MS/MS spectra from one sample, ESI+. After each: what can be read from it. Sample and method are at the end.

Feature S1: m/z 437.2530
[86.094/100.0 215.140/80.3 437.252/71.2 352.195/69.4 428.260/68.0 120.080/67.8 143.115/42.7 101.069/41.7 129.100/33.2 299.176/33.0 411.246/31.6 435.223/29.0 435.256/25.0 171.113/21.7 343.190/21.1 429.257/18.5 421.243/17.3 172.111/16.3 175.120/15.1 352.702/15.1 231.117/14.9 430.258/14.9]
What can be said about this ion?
By mass alone: 172.111 C12H14N+, 120.080 C8H10N+. Eluted at 3.0 min.

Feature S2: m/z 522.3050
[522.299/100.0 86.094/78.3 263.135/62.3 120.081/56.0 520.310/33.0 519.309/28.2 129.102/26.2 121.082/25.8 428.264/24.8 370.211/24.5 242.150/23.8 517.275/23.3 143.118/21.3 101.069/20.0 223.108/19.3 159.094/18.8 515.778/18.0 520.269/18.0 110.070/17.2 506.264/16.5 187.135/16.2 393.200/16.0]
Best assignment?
By mass alone: 120.081 C8H10N+, 110.070 C5H8N3+. Eluted at 3.4 min.

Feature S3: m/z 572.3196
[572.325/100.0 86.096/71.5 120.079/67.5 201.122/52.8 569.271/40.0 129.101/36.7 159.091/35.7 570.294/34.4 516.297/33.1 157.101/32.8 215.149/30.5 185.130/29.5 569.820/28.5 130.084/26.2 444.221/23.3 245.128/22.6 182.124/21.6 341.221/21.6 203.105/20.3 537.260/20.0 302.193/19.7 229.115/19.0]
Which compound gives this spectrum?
By mass alone: 159.091 C10H11N2+, 157.101 C12H13+, 86.096 C5H12N+. Eluted at 3.6 min.

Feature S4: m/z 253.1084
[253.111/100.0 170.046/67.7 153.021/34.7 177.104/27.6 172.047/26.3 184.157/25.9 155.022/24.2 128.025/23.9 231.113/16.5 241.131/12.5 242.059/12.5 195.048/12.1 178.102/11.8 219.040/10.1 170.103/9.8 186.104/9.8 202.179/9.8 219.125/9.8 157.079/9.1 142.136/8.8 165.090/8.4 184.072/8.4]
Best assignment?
No confident match or formula. Eluted at 4.3 min.

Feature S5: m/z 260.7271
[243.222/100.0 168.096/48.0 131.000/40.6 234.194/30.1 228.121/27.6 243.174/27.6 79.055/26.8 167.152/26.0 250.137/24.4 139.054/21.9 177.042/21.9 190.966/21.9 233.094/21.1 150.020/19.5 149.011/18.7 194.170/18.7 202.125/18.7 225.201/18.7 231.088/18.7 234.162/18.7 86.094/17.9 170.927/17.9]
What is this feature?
No annotation. Eluted at 4.5 min.

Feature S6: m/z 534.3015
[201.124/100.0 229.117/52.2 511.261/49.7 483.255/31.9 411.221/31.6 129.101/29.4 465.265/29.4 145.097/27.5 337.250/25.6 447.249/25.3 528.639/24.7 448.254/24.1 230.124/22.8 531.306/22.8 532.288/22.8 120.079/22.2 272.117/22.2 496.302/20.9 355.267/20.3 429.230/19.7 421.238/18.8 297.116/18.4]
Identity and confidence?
By mass alone: 145.097 C6H13N2O2+. Eluted at 4.8 min.

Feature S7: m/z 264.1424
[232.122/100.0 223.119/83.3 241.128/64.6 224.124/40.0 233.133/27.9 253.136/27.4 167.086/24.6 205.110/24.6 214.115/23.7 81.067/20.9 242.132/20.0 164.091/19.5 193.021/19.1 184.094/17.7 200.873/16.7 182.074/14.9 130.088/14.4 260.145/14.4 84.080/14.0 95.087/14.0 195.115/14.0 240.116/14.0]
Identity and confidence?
By mass alone: 84.080 C5H10N+. Eluted at 5.5 min.

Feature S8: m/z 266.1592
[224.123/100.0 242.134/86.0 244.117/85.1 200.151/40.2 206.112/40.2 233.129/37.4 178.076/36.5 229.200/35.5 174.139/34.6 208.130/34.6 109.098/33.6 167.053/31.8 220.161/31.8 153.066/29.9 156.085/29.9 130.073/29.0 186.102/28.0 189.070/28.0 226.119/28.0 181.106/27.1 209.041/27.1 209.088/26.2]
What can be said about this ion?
No confident match or formula. Eluted at 6.3 min.

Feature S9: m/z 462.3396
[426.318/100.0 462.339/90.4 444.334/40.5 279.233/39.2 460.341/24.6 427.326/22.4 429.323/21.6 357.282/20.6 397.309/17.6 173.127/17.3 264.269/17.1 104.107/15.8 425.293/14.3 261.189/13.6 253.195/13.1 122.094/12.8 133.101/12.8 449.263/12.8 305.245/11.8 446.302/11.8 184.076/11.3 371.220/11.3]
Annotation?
Losses from the precursor: 2 H2O to 426.318. By mass alone: 133.101 C10H13+, 104.107 C5H14NO+. Eluted at 6.7 min.

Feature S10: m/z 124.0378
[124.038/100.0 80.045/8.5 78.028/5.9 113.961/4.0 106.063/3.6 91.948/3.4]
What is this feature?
Likely inorganic or metal-containing ion. A better scan would help confirm this. Estimated probability 0.72. Eluted at 6.8 min.

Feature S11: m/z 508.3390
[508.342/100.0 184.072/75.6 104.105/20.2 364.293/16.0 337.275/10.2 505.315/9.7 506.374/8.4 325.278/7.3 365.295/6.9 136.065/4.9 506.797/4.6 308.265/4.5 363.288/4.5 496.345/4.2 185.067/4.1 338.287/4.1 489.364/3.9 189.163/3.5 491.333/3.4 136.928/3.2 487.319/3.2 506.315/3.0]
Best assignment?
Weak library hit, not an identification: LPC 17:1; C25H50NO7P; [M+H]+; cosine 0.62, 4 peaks. Eluted at 7.4 min.

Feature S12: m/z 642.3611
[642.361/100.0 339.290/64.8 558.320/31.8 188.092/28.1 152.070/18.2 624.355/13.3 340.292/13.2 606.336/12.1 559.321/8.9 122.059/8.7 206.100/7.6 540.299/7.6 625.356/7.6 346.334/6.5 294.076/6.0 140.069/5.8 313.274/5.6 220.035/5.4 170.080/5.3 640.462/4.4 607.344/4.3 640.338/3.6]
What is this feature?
Losses from the precursor: 2 H2O to 606.336. Eluted at 7.5 min.

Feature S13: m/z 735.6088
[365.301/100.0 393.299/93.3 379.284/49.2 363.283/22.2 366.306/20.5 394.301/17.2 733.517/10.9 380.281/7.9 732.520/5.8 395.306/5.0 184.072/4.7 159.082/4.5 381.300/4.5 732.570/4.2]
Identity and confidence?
Candidate ion formulas, none certain: C40H83N2O9+ 0.22. Eluted at 10.5 min.

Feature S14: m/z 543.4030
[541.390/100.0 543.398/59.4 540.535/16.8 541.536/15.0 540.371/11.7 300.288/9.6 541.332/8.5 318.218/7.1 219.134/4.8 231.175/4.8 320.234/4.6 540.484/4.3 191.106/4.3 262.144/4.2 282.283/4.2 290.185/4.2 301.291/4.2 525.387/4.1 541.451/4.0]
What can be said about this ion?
Best ion formula, uncertain: C32H56NaO5+. This ion alone may not settle the call. Eluted at 10.8 min.

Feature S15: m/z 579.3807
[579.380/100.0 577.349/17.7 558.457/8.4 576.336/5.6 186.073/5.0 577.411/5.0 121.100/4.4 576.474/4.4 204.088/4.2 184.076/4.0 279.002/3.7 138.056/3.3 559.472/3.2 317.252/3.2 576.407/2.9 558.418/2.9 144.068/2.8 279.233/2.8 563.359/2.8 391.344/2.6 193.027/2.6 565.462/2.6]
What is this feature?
Unassigned. Eluted at 11.0 min.

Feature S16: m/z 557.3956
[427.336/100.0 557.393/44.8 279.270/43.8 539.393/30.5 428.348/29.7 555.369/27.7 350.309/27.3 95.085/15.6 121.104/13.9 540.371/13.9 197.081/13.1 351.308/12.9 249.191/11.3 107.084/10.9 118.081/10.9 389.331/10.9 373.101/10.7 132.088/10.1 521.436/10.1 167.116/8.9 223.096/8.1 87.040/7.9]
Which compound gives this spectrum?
Best ion formula, uncertain: C33H53N2O5+. Eluted at 11.0 min.

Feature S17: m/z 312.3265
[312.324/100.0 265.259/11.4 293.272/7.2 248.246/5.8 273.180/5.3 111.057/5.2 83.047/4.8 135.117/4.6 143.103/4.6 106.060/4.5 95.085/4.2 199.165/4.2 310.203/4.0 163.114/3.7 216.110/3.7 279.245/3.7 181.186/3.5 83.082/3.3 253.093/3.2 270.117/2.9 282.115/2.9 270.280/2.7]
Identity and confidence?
Best ion formula, uncertain: C20H42NO+. A better scan would help confirm this. Eluted at 11.5 min.

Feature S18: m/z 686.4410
[686.443/100.0(C36H65NO9P+ (precursor)) 184.074/76.3(C5H15NO4P+) 683.476/14.5 683.517/13.1 175.133/10.3 684.514/10.1 137.107/9.7 291.217/8.2(C15H31O5+) 81.030/7.7 359.036/7.4 87.044/6.7(C4H7O2+) 224.171/6.6 371.098/6.1 309.224/6.0 233.180/4.9 355.090/4.9 108.083/4.6 317.901/4.6 446.129/4.5 99.079/4.3(C6H11O+) 250.258/4.3 445.117/4.3]
Annotation?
Best ion formula, uncertain: C36H65NO9P+. Estimated probability 0.58. Eluted at 12.2 min.

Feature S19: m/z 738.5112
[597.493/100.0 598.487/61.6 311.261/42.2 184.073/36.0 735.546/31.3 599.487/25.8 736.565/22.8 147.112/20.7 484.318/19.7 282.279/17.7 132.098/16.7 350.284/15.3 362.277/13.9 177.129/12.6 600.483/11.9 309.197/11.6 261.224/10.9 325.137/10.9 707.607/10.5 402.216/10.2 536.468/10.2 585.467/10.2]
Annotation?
Best ion formula, uncertain: C41H73NO8P+. A better scan would help confirm this. Eluted at 12.4 min.

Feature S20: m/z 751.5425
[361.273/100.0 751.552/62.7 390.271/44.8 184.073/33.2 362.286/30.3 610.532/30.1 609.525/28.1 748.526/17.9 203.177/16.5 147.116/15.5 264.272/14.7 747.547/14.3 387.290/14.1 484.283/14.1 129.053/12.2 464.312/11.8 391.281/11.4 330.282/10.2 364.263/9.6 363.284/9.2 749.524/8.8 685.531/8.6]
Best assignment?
By mass alone: 147.116 C11H15+. Eluted at 14.3 min.

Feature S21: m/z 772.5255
[772.524/100.0(C43H76NNaO7P+ (precursor)) 729.483/50.2(C41H71NaO7P+ (loss of C2H5N)) 164.009/34.8 730.484/20.9 769.491/20.2 184.073/17.6 769.585/13.3 609.530/13.2 768.493/12.4 633.477/12.0 768.556/9.5 770.555/8.4 631.513/7.9 120.965/7.7 267.135/5.6 635.504/5.5(C42H67O4+) 638.531/4.7 185.080/4.5(C9H13O4+) 417.233/4.5 479.331/4.1 770.455/4.1 426.873/4.0]
Best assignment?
Best ion formula, uncertain: C43H76NNaO7P+. Class: Glycerophospholipids. Estimated probability 0.75. Eluted at 14.5 min.

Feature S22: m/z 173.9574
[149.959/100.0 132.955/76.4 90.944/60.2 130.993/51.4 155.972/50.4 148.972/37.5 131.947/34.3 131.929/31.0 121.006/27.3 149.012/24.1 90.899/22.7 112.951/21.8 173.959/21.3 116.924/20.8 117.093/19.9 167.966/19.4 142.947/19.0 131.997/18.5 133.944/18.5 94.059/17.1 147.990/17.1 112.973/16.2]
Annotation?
Likely inorganic or metal-containing ion. Estimated probability 0.65. Eluted at 15.0 min.

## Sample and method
Organism or sample type: Mus musculus
Acquired on: maXis
Treatment: high-fat diet
Material: feces
Time: 11 months
Health: NASH, HCC, no IgA
Genotype: Iga knockout
Extract: ethanol-water (9:1)
Strain: C57Bl/6
Antibiotics: none
Method: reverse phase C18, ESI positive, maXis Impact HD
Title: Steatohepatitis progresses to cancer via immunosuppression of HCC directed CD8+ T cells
